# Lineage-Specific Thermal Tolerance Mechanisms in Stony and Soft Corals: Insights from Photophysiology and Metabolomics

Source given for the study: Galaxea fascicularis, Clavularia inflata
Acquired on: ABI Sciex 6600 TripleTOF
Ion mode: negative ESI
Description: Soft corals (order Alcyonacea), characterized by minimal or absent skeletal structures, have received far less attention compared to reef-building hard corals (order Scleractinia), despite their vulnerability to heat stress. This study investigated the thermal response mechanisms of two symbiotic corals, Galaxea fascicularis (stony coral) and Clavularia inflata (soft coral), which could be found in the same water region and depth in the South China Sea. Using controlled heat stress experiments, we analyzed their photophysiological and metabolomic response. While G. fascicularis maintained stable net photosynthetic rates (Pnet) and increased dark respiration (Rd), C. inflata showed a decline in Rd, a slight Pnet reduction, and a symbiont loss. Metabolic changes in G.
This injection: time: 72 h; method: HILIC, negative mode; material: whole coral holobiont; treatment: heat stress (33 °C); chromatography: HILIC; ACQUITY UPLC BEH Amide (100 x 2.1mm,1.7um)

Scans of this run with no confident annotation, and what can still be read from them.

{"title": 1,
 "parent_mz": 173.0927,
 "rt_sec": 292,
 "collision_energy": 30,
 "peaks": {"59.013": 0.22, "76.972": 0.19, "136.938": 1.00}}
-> Likely formula C7H14N2O3 ([M-H]-, ion C7H13N2O3-). Some main peaks are unassigned, so the spectrum may be mixed. The spectrum may be mixed.

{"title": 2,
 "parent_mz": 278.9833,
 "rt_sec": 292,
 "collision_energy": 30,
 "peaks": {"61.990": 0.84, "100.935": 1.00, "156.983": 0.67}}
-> Reads as inorganic or metal-containing ion. This scan alone may not settle the call. (p = 0.78)

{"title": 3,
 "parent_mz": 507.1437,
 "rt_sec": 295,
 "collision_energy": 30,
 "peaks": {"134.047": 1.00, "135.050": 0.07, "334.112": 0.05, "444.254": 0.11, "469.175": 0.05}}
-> Ion formula probably C21H23FN6O6P-. What was isolated is the M+2 isotope of that ion. (p = 0.61)

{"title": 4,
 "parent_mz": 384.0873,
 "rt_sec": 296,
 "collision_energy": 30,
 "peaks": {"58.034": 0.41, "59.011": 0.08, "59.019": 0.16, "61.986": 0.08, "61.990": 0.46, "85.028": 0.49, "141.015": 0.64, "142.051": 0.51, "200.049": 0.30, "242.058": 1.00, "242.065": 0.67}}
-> Low-mass fragments fit 142.051 C6H8NO3-. Ranked ion formulas (unconfirmed): C18H17F3NO3S- 0.40; C15H18N3O7S- 0.15.

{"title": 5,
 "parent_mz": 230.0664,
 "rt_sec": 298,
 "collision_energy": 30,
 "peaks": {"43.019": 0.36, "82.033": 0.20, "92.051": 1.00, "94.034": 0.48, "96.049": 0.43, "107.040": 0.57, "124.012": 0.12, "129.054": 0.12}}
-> Low-mass fragments fit 92.051 C6H6N-, 43.019 C2H3O-. Ranked ion formulas (unconfirmed): C10H16NOS2- 0.12.

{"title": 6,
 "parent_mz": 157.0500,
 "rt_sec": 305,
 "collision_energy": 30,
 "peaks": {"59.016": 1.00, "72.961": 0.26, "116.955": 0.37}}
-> Likely formula C7H10O4 ([M-H]-, ion C7H9O4-). Some main peaks are unassigned, so the spectrum may be mixed. The spectrum may be mixed.

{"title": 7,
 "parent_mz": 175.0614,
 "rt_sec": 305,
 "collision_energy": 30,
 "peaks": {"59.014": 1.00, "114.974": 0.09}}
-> Likely formula C7H12O5 ([M-H]-, ion C7H11O5-). (p = 0.87) The spectrum may be mixed.
Peak formulas, by exact mass: 59.014 C2H3O2-

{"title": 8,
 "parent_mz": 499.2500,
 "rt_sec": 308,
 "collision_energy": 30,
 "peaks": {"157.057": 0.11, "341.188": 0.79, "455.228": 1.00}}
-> Ion formula probably C19H34F3N6O6-. This ion alone may not settle the call.

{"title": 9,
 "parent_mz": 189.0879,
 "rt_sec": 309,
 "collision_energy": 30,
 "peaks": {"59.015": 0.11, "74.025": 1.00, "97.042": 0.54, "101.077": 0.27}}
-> Likely formula C7H14N2O4 ([M-H]-, ion C7H13N2O4-). (p = 0.84).
Peak formulas, by exact mass: 74.025 C2H4NO2- | 97.042 C4H5N2O- loss of C3H8O3

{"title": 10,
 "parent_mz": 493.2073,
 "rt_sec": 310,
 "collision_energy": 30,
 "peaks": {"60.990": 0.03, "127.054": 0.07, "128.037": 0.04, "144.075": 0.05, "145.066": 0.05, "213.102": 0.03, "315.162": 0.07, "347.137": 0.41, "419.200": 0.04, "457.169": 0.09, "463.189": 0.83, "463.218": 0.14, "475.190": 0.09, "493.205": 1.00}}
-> Ranked ion formulas (unconfirmed): C26H29N4O6- 0.26.

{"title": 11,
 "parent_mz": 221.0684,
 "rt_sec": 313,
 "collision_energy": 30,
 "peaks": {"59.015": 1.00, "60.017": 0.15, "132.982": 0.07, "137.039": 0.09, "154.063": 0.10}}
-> Low-mass fragments fit 59.015 C2H3O2-. Ranked ion formulas (unconfirmed): C7H14N2O4P- 0.48. The spectrum may be mixed.

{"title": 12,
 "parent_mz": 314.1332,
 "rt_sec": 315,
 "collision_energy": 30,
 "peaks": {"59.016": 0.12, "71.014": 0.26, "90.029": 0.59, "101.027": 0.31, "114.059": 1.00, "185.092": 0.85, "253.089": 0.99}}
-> Mass differences fit C5H7NO3 to 185.092. Low-mass fragments fit 71.014 C3H3O2-.

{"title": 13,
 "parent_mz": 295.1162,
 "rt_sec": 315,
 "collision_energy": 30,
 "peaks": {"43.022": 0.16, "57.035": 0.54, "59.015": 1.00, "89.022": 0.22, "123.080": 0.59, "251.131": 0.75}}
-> Ion formula probably C15H19O6-. This scan alone may not settle the call.

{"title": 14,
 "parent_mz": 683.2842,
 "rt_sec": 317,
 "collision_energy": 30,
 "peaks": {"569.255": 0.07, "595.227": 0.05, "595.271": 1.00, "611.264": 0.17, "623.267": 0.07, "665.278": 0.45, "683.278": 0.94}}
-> Mass differences fit H2O to 665.278. Ranked ion formulas (unconfirmed): C28H47N2O17- 0.11.

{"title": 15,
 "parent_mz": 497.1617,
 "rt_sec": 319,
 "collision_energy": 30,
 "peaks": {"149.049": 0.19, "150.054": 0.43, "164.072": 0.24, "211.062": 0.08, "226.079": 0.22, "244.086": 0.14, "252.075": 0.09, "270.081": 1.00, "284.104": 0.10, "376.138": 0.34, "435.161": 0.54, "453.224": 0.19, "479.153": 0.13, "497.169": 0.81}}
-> Mass differences fit H2O to 479.153. Ranked ion formulas (unconfirmed): C18H29N2O14- 0.12.

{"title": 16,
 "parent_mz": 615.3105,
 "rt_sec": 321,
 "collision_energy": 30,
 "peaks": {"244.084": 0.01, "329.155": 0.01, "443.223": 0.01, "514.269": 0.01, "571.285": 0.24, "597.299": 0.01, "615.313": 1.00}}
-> Ranked ion formulas (unconfirmed): C29H47N2O12- 0.24.

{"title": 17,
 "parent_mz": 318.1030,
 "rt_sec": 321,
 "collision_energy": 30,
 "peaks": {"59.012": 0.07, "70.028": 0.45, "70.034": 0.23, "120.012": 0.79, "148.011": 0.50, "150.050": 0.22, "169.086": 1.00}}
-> No confident match or formula.

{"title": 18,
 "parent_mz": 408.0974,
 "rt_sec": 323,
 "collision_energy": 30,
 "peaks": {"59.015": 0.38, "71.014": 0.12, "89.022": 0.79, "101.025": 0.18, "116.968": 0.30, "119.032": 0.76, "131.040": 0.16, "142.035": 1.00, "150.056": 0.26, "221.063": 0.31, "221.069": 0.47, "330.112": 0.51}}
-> Low-mass fragments fit 101.025 C4H5O3-, 71.014 C3H3O2-, 59.015 C2H3O2-.

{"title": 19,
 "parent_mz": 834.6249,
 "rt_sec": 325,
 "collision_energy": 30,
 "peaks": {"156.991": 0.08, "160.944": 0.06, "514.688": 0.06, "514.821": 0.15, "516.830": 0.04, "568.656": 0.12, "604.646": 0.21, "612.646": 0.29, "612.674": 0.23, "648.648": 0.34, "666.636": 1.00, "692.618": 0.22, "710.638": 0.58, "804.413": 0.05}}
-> A weak lead: PC 36:0, C44H88NO8P, [M+HCOO]-. (p = 0.63).
Peak formulas, by exact mass: 156.991 C2H6O6P- | 612.646 C43H82N- | 692.618 C43H82NO5-

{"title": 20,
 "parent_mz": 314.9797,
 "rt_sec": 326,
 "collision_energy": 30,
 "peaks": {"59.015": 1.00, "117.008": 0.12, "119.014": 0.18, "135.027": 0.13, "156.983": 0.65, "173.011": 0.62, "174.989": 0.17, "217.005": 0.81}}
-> The ion at 156.983 would be the monomer if this is a proton-bound dimer. Mass differences fit H3PO4 to 217.005. Low-mass fragments fit 59.015 C2H3O2-.

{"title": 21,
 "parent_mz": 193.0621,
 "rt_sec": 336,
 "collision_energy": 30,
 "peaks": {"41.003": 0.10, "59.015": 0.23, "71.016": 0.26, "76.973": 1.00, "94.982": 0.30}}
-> Low-mass fragments fit 59.015 C2H3O2-, 41.003 C2HO-.

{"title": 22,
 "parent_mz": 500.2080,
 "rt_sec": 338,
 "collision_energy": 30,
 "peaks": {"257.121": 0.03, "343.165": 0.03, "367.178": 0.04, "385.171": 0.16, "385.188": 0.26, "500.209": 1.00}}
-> Ranked ion formulas (unconfirmed): C27H31FNO7- 0.18.

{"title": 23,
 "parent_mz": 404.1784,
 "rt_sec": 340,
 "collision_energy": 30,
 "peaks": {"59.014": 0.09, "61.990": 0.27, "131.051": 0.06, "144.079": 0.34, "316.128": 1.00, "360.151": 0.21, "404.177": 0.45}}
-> Low-mass fragments fit 59.014 C2H3O2-.

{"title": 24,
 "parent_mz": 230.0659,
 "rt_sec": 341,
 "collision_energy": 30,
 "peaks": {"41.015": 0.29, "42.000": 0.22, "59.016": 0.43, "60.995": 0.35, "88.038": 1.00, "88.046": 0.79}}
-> Ion formula probably C9H12NO6-. This ion alone may not settle the call. Some main peaks are unassigned, so the spectrum may be mixed.

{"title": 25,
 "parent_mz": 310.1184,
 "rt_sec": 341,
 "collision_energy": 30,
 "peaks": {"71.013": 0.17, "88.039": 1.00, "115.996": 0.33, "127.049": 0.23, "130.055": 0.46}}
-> Mass differences fit C6H12O6 to 130.055. Low-mass fragments fit 71.013 C3H3O2-.
